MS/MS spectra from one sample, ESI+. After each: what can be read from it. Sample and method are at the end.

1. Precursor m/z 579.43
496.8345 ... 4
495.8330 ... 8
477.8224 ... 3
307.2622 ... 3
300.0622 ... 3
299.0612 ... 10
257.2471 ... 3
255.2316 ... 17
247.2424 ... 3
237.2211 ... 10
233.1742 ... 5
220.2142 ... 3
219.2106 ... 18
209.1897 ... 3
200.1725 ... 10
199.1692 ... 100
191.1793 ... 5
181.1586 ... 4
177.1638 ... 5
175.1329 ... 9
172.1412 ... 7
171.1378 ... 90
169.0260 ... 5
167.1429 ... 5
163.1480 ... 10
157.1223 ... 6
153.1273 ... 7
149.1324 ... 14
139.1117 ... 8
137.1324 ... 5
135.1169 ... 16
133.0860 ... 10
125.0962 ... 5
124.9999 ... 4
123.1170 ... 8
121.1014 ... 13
Fragments with one fitting formula: 149.1324 C11H17+, 135.1169 C10H15+, 123.1170 C9H15+, 121.1014 C9H13+. It comes off at 2159 s.

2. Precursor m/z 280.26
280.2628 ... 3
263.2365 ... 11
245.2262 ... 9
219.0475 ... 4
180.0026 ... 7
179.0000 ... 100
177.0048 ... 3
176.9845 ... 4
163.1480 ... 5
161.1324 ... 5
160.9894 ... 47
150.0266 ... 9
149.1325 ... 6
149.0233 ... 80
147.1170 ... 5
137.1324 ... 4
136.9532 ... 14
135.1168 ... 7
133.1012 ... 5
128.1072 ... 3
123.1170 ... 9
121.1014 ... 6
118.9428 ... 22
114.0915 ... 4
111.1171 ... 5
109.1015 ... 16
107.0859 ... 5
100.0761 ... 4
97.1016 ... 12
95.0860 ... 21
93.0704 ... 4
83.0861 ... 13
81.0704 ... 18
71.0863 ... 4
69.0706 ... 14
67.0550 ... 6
Fragments with one fitting formula: 69.0706 C5H9+, 67.0550 C5H7+. It comes off at 2160 s.

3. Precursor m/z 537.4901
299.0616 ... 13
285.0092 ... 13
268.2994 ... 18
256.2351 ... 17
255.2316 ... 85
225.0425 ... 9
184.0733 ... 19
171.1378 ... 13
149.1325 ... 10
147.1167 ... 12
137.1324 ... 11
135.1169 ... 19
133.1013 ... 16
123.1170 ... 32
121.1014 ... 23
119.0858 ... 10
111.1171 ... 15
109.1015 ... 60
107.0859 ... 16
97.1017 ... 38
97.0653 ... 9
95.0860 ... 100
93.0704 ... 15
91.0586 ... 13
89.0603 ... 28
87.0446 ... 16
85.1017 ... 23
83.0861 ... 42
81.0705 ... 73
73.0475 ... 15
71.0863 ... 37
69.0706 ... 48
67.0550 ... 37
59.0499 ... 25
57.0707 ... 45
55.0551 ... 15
Fragments with one fitting formula: 149.1325 C11H17+, 137.1324 C10H17+, 135.1169 C10H15+, 123.1170 C9H15+, 121.1014 C9H13+, 119.0858 C9H11+, 111.1171 C8H15+, 109.1015 C8H13+, 107.0859 C8H11+, 97.1017 C7H13+, 97.0653 C6H9O+, 95.0860 C7H11+, 93.0704 C7H9+, 89.0603 C4H9O2+, 87.0446 C4H7O2+, 85.1017 C6H13+, 83.0861 C6H11+, 81.0705 C6H9+, 71.0863 C5H11+, 69.0706 C5H9+, 67.0550 C5H7+, 59.0499 C3H7O+, 57.0707 C4H9+, 55.0551 C4H7+. Often a marker: 89.0603 (polyethylene glycol unit); isomers are possible. It comes off at 2161 s.

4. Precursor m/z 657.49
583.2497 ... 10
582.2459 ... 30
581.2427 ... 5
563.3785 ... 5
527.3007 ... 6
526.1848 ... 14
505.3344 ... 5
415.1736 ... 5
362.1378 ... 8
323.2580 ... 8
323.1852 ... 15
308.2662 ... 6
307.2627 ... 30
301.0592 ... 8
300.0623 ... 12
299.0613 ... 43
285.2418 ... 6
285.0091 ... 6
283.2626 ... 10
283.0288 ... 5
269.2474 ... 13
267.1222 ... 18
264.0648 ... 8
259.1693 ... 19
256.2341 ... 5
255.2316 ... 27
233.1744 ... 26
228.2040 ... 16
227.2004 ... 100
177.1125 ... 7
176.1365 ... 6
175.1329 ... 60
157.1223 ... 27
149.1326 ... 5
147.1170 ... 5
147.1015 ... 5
Fragments with one fitting formula: 149.1326 C11H17+, 147.1170 C11H15+. It comes off at 2161 s.

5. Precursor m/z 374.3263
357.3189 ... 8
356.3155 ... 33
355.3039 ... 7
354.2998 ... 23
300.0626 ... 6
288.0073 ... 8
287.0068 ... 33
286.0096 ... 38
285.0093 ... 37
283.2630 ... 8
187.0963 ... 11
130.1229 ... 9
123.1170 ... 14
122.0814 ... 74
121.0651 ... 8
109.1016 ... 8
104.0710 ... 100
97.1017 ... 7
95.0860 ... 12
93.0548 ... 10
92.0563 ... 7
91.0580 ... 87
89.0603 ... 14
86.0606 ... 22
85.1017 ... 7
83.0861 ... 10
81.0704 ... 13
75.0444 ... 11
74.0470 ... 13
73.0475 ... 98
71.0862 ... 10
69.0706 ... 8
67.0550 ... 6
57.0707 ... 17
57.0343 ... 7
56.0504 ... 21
Fragments with one fitting formula: 123.1170 C9H15+, 122.0814 C4H12NO3+, 121.0651 C8H9O+, 109.1016 C8H13+, 104.0710 C4H10NO2+, 97.1017 C7H13+, 95.0860 C7H11+, 93.0548 C3H9O3+, 89.0603 C4H9O2+, 86.0606 C4H8NO+, 85.1017 C6H13+, 83.0861 C6H11+, 81.0704 C6H9+, 75.0444 C3H7O2+, 71.0862 C5H11+, 69.0706 C5H9+, 67.0550 C5H7+, 57.0707 C4H9+, 57.0343 C3H5O+, 56.0504 C3H6N+. It comes off at 2162 s.

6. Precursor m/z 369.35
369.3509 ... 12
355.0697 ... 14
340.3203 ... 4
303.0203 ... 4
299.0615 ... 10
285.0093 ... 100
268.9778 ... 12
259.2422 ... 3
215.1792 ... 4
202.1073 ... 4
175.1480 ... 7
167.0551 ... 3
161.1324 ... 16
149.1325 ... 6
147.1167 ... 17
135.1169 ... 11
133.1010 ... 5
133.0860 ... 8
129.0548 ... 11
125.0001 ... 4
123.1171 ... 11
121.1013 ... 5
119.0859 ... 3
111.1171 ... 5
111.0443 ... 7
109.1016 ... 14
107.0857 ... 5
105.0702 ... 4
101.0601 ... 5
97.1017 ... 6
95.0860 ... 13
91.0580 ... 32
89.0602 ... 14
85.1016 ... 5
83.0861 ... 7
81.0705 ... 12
Fragments with one fitting formula: 149.1325 C11H17+, 135.1169 C10H15+, 123.1171 C9H15+, 121.1013 C9H13+, 111.0443 C6H7O2+, 109.1016 C8H13+, 97.1017 C7H13+, 95.0860 C7H11+, 89.0602 C4H9O2+, 85.1016 C6H13+, 83.0861 C6H11+, 81.0705 C6H9+. It comes off at 2162 s.

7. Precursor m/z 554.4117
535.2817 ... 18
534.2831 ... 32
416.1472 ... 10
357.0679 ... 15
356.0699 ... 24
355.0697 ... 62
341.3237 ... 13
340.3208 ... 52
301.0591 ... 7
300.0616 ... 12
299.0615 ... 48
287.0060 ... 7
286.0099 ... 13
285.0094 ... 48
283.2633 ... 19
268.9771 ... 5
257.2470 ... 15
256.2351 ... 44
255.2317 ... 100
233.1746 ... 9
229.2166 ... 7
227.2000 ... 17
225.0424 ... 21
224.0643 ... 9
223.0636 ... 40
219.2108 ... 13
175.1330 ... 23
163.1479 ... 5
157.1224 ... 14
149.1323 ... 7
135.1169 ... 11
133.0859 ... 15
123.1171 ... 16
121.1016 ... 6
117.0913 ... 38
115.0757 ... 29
Fragments with one fitting formula: 135.1169 C10H15+, 123.1171 C9H15+, 121.1016 C9H13+, 117.0913 C6H13O2+, 115.0757 C6H11O2+. It comes off at 2162 s.

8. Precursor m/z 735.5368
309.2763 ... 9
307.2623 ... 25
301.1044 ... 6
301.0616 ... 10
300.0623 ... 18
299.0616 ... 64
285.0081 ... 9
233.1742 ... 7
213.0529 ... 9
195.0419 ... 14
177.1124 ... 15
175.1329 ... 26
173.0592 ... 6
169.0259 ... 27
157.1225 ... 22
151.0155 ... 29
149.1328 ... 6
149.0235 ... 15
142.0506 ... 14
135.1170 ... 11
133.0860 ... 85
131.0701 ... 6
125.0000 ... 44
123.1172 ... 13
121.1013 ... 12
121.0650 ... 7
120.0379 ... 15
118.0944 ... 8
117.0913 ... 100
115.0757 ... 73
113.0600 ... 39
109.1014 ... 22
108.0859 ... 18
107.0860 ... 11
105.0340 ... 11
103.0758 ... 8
Fragments with one fitting formula: 149.1328 C11H17+, 142.0506 C6H8NO3+, 135.1170 C10H15+, 123.1172 C9H15+, 121.1013 C9H13+, 117.0913 C6H13O2+, 115.0757 C6H11O2+, 113.0600 C6H9O2+, 109.1014 C8H13+, 107.0860 C8H11+, 103.0758 C5H11O2+. It comes off at 2162 s.

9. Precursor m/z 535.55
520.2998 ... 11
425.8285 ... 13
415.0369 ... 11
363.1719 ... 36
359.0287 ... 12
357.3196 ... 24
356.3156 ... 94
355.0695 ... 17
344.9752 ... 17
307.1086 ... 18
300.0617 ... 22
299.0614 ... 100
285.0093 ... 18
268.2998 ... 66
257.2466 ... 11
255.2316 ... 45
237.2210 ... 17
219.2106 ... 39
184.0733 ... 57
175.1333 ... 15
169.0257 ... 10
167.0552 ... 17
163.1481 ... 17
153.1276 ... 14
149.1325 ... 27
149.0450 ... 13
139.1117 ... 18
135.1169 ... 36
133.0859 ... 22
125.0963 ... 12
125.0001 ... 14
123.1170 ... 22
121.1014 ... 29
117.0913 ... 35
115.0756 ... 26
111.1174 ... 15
Fragments with one fitting formula: 149.1325 C11H17+, 135.1169 C10H15+, 123.1170 C9H15+, 121.1014 C9H13+, 117.0913 C6H13O2+, 115.0756 C6H11O2+, 111.1174 C8H15+. It comes off at 2162 s.

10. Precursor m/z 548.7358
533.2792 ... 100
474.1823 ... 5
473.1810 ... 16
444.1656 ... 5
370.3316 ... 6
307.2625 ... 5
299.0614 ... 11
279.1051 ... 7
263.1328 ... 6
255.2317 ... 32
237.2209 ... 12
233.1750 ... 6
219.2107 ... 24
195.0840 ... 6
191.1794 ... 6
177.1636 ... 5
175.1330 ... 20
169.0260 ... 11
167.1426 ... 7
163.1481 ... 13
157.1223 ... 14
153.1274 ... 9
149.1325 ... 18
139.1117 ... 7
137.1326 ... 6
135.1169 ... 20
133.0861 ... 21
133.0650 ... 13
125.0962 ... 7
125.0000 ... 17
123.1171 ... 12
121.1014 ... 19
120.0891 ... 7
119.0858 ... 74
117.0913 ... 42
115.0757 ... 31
Fragments with one fitting formula: 149.1325 C11H17+, 137.1326 C10H17+, 135.1169 C10H15+, 123.1171 C9H15+, 121.1014 C9H13+, 119.0858 C9H11+, 117.0913 C6H13O2+, 115.0757 C6H11O2+. It comes off at 2163 s.

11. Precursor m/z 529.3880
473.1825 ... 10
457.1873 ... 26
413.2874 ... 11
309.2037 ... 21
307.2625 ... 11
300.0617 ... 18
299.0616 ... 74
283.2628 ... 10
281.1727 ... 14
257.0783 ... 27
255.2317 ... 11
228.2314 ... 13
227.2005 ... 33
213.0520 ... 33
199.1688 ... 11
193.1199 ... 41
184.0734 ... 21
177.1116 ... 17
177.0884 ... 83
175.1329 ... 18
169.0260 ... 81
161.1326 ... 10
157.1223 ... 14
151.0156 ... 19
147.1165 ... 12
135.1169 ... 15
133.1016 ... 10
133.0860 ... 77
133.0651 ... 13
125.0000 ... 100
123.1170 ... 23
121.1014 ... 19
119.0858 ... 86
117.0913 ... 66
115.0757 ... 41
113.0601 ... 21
Fragments with one fitting formula: 161.1326 C12H17+, 135.1169 C10H15+, 123.1170 C9H15+, 121.1014 C9H13+, 119.0858 C9H11+, 117.0913 C6H13O2+, 115.0757 C6H11O2+, 113.0601 C6H9O2+. It comes off at 2163 s.

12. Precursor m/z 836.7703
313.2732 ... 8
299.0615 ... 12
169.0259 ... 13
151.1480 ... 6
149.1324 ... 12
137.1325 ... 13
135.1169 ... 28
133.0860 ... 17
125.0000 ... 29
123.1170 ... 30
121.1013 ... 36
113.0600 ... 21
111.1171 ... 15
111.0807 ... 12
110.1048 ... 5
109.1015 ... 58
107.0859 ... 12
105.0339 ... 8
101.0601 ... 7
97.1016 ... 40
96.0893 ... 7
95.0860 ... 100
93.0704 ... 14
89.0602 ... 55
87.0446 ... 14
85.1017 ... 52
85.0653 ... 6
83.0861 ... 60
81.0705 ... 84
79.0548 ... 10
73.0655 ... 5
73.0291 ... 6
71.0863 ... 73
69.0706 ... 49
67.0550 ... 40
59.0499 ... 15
Fragments with one fitting formula: 137.1325 C10H17+, 135.1169 C10H15+, 123.1170 C9H15+, 121.1013 C9H13+, 113.0600 C6H9O2+, 111.1171 C8H15+, 111.0807 C7H11O+, 109.1015 C8H13+, 107.0859 C8H11+, 101.0601 C5H9O2+, 97.1016 C7H13+, 95.0860 C7H11+, 93.0704 C7H9+, 89.0602 C4H9O2+, 87.0446 C4H7O2+, 85.1017 C6H13+, 85.0653 C5H9O+, 83.0861 C6H11+, 81.0705 C6H9+, 79.0548 C6H7+, 73.0655 C4H9O+, 73.0291 C3H5O2+, 71.0863 C5H11+, 69.0706 C5H9+, 67.0550 C5H7+, 59.0499 C3H7O+. Often a marker: 89.0602 (polyethylene glycol unit); isomers are possible. It comes off at 2164 s.

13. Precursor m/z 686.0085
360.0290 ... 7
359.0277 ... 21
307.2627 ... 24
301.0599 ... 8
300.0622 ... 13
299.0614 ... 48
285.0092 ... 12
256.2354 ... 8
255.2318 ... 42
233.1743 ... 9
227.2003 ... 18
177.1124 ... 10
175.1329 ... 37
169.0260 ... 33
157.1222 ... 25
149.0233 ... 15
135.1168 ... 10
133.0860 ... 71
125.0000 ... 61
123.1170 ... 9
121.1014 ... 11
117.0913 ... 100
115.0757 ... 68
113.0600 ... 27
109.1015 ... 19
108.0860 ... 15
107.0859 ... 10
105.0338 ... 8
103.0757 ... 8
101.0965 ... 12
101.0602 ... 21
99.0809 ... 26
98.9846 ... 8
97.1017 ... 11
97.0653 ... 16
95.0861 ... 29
Fragments with one fitting formula: 135.1168 C10H15+, 123.1170 C9H15+, 121.1014 C9H13+, 117.0913 C6H13O2+, 115.0757 C6H11O2+, 113.0600 C6H9O2+, 109.1015 C8H13+, 107.0859 C8H11+, 103.0757 C5H11O2+, 101.0965 C6H13O+, 101.0602 C5H9O2+, 99.0809 C6H11O+, 97.1017 C7H13+, 97.0653 C6H9O+, 95.0861 C7H11+. It comes off at 2164 s.

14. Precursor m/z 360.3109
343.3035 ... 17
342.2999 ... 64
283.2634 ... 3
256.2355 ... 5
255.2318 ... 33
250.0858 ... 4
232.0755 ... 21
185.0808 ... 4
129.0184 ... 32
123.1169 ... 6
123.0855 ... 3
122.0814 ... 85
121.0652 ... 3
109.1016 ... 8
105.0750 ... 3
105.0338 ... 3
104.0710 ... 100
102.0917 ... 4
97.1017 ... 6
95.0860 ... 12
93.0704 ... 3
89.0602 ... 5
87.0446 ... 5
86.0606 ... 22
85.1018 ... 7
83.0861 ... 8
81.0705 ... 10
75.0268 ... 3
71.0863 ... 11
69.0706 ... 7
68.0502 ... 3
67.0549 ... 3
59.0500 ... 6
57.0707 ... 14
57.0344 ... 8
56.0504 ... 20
Fragments with one fitting formula: 123.1169 C9H15+, 122.0814 C4H12NO3+, 109.1016 C8H13+, 104.0710 C4H10NO2+, 97.1017 C7H13+, 95.0860 C7H11+, 86.0606 C4H8NO+, 85.1018 C6H13+, 83.0861 C6H11+, 81.0705 C6H9+, 71.0863 C5H11+, 69.0706 C5H9+, 59.0500 C3H7O+, 57.0707 C4H9+, 57.0344 C3H5O+, 56.0504 C3H6N+. It comes off at 2165 s.

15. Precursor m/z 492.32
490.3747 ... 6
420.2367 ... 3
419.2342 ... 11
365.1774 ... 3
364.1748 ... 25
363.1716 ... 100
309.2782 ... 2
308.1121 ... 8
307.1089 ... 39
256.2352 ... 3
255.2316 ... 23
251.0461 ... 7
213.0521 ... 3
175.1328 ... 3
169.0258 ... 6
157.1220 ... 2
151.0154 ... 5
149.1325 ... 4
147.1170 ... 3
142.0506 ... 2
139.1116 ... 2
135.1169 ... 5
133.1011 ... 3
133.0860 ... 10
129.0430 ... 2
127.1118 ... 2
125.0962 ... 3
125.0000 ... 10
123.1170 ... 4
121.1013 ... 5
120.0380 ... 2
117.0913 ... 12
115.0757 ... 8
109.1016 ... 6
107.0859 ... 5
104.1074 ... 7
Fragments with one fitting formula: 135.1169 C10H15+, 121.1013 C9H13+, 117.0913 C6H13O2+, 115.0757 C6H11O2+, 109.1016 C8H13+, 104.1074 C5H14NO+. It comes off at 2165 s.

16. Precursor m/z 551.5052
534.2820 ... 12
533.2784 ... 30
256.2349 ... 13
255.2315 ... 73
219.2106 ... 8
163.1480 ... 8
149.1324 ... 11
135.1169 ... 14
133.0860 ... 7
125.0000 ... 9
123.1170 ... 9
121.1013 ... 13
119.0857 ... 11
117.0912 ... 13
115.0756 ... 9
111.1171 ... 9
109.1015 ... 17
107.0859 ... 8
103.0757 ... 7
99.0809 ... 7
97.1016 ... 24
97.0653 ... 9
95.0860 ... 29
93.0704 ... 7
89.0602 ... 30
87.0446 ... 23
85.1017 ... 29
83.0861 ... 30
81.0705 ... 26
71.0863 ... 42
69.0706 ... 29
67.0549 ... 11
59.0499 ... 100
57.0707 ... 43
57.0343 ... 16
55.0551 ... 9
Fragments with one fitting formula: 149.1324 C11H17+, 135.1169 C10H15+, 123.1170 C9H15+, 121.1013 C9H13+, 119.0857 C9H11+, 115.0756 C6H11O2+, 111.1171 C8H15+, 109.1015 C8H13+, 107.0859 C8H11+, 103.0757 C5H11O2+, 99.0809 C6H11O+, 97.1016 C7H13+, 97.0653 C6H9O+, 95.0860 C7H11+, 93.0704 C7H9+, 89.0602 C4H9O2+, 87.0446 C4H7O2+, 85.1017 C6H13+, 83.0861 C6H11+, 81.0705 C6H9+, 71.0863 C5H11+, 69.0706 C5H9+, 67.0549 C5H7+, 59.0499 C3H7O+, 57.0707 C4H9+, 57.0343 C3H5O+, 55.0551 C4H7+. Often a marker: 89.0602 (polyethylene glycol unit); isomers are possible. It comes off at 2166 s.

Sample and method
Sample origin: Theonella swinhoei
Instrument: Q Exactive
Preparation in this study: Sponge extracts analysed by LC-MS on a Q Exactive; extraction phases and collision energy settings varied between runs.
Dataset: Theonella swinhoei (white chemotype)
Repository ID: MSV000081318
